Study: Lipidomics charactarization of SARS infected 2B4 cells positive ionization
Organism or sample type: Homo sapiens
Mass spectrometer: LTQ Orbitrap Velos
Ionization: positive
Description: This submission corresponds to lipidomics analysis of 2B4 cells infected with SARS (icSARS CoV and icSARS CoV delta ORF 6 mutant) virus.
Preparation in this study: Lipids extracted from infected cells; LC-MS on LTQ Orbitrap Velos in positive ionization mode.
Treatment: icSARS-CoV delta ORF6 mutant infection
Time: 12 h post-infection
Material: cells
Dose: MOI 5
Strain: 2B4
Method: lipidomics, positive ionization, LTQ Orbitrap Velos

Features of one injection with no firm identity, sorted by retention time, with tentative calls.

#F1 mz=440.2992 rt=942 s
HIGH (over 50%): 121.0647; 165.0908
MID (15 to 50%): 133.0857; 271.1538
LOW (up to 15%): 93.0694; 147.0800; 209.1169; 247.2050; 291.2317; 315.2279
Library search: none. Candidate ion formulas, none certain: C24H42NO6+, score 0.68. If C24H42NO6+: fragments: 291.2317 C19H31O2+, 271.1538 C14H23O5+, 247.2050 C17H27O+, 209.1169 C12H17O3+, 165.0908 C10H13O2+, 147.0800 C10H11O+, 121.0647 C8H9O+, 93.0694 C7H9+.

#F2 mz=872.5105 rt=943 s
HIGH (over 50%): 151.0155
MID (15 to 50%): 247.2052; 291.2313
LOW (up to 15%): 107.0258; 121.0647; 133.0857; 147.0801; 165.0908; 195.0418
Best ion formula, uncertain: C48H74NO13+. A better scan would help confirm this. Much of the strong signal is not assigned to this ion.

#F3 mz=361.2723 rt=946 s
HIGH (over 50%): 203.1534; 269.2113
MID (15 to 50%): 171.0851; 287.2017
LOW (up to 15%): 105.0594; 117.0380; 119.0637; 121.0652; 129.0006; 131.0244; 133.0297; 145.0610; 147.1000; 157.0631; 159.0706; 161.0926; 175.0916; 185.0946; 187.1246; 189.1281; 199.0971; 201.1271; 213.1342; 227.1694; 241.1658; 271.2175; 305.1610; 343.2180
Best ion formula, uncertain: C23H37O3+. Much of the strong signal is not assigned to this ion.

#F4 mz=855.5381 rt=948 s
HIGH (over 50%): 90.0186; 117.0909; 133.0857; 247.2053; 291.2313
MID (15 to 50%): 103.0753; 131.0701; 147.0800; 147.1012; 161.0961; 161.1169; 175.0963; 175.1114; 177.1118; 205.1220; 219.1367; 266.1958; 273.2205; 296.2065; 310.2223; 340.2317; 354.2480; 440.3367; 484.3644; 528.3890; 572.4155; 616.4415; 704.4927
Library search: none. Formula: undetermined. Low-mass fragments fit 131.0701 C6H11O3+, 117.0909 C6H13O2+, 103.0753 C5H11O2+.

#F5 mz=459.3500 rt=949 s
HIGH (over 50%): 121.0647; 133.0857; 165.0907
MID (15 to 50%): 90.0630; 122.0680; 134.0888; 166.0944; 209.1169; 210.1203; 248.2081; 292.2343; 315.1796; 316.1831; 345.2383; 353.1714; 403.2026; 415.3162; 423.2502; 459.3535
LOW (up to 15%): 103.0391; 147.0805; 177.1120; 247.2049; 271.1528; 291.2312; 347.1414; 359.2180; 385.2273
Best ion formula, uncertain: C25H48NO6+. The selected precursor is its M+1 isotope peak.

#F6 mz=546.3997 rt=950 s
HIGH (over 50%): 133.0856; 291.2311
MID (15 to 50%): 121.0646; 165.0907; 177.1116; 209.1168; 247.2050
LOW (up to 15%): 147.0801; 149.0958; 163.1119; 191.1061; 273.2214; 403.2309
Tentatively CCCCCCCCCc1ccc(OCCOCCOCCOCCOCCOCCOCCO)cc1 or a related isomer (C29H52O8, [M+NH4]+). Confidence 0.51.
Peak assignments: m/z 403.2309 C20H35O8+; m/z 291.2311 C19H31O2+; m/z 273.2214 C19H29O+; m/z 247.2050 C17H27O+; m/z 209.1168 C12H17O3+; m/z 191.1061 C12H15O2+; m/z 165.0907 C10H13O2+; m/z 163.1119 C11H15O+; m/z 149.0958 C10H13O+; m/z 147.0801 C10H11O+; m/z 121.0646 C8H9O+
Ranked candidates for C29H52O8 [M+NH4]+: CCCCCCCCCc1ccc(OCCOCCOCCOCCOCCOCCOCCO)cc1 (0.17); CCCCCCC(C)(C)c1ccc(OCCOCCOCCOCCOCCOCCOCCO)cc1 (0.17); something else (0.66)

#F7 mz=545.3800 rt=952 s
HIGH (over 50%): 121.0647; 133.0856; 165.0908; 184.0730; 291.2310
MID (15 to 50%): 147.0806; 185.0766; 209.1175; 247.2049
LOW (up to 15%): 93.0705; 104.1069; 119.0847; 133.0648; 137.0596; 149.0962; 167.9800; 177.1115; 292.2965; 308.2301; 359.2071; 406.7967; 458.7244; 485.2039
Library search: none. Formula: undetermined. Low-mass fragments fit 149.0962 C10H13O+, 121.0647 C8H9O+, 119.0847 C9H11+, 104.1069 C5H14NO+.

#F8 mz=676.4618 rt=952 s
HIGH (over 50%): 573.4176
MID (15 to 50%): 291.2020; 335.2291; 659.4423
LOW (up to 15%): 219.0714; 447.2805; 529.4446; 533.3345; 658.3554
The ion is C35H66NO11+. A better scan would help confirm this.

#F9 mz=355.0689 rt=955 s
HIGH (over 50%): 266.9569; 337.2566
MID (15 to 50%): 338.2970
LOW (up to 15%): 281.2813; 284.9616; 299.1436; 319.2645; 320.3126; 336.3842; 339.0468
Likely siloxane background ion. A better scan would help confirm this. Confidence 0.93.

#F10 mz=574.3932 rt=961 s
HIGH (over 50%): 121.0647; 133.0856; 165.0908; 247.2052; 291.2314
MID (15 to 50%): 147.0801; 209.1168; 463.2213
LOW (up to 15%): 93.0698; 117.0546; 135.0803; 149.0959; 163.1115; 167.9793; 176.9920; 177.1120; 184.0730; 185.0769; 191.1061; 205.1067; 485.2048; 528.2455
Tentatively CCCCCCCCCc1ccc(OCCOCCOCCOCCOCCOCCOCCC(=O)O)cc1 (C30H52O9, [M+NH4]+). Confidence 0.56.
Peak assignments: m/z 291.2314 C19H31O2+; m/z 247.2052 C17H27O+; m/z 209.1168 C12H17O3+; m/z 205.1067 C9H17O5+; m/z 191.1061 C12H15O2+; m/z 184.0730 C9H12O4+•; m/z 177.1120 C8H17O4+; m/z 165.0908 C10H13O2+; m/z 163.1115 C11H15O+; m/z 149.0959 C10H13O+; m/z 147.0801 C10H11O+; m/z 135.0803 C9H11O+; m/z 133.0856 C6H13O3+; m/z 121.0647 C8H9O+; m/z 117.0546 C5H9O3+; m/z 93.0698 C7H9+
Ranked candidates for C30H52O9 [M+NH4]+: CCCCCCCCCc1ccc(OCCOCCOCCOCCOCCOCCOCCC(=O)O)cc1 (0.56); CCCCCCCCCc1ccc(OCCOCCOCCOCCOCCOCCOCC(=O)OC)cc1 (0.04); something else (0.40)

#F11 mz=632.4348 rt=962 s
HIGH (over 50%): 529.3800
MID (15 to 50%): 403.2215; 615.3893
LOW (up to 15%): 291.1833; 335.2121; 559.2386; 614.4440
Best ion formula, uncertain: C33H62NO10+. A better scan would help confirm this.

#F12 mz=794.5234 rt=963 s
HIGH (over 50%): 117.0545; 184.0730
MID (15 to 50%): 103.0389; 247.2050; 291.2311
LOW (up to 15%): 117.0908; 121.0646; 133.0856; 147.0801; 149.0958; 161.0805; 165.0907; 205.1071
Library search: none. Formula: undetermined. Low-mass fragments fit 117.0545 C5H9O3+, 103.0389 C4H7O3+.

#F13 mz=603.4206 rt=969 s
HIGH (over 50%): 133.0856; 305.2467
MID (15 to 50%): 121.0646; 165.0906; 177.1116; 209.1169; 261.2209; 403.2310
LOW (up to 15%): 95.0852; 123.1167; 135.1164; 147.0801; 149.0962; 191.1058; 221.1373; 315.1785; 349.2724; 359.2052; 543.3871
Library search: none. Candidate ion formulas, none certain: C31H59N2O9+, score 0.28. Low-mass fragments fit 135.1164 C10H15+, 121.0646 C8H9O+, 95.0852 C7H11+.

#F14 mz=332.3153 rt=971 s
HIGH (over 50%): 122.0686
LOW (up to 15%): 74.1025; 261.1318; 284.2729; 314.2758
The ion is C19H42NO3+. A better scan would help confirm this. Much of the strong signal is not assigned to this ion.

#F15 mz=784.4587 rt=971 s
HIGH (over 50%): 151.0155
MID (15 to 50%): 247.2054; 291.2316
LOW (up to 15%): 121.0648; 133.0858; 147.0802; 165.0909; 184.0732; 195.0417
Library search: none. Formula: undetermined. Low-mass fragments fit 133.0858 C6H13O3+, 121.0648 C8H9O+.

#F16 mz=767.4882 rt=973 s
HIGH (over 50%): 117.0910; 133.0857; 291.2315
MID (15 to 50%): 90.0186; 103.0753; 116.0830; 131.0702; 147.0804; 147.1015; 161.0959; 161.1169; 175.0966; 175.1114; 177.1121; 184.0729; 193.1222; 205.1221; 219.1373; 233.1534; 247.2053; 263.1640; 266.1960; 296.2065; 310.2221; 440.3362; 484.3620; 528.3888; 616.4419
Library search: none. Formula: undetermined. Low-mass fragments fit 147.1015 C7H15O3+, 131.0702 C6H11O3+, 117.0910 C6H13O2+, 103.0753 C5H11O2+.

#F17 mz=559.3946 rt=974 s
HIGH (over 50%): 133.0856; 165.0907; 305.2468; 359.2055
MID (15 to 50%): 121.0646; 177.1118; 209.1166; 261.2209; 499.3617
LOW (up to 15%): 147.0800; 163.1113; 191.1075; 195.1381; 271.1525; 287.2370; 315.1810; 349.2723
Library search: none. Candidate ion formulas, none certain: C29H55N2O8+, score 0.37.

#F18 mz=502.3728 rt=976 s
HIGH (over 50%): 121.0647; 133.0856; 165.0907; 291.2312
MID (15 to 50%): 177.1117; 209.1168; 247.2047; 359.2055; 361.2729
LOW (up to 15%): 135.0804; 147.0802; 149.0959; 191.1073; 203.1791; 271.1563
Tentatively CCCCCCCCCc1ccc(OCCOCCOCCOCCOCCOCCO)cc1 or a related isomer (C27H48O7, [M+NH4]+). Likely class: Benzene and substituted derivatives. Confidence 0.51.
Peak assignments: m/z 359.2055 C18H31O7+; m/z 247.2047 C17H27O+; m/z 209.1168 C12H17O3+; m/z 203.1791 C15H23+; m/z 191.1073 C12H15O2+; m/z 165.0907 C10H13O2+; m/z 149.0959 C10H13O+; m/z 147.0802 C10H11O+; m/z 135.0804 C9H11O+; m/z 121.0647 C8H9O+
Ranked candidates for C27H48O7 [M+NH4]+: CCCCCCCCCc1ccc(OCCOCCOCCOCCOCCOCCO)cc1 (0.37); CCCCCCC(C)(C)c1ccc(OCCOCCOCCOCCOCCOCCO)cc1 (0.29); CCC(C)CCC(CC)c1ccc(OCCOCCOCCOCCOCCOCCO)cc1 (0.04); something else (0.30)

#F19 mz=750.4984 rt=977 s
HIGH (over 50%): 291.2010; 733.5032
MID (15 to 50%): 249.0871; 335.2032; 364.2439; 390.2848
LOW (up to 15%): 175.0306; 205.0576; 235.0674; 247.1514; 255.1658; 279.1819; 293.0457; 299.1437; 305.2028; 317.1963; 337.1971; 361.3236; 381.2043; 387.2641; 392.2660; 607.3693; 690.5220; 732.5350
The ion is C38H72NO13+. A better scan would help confirm this.
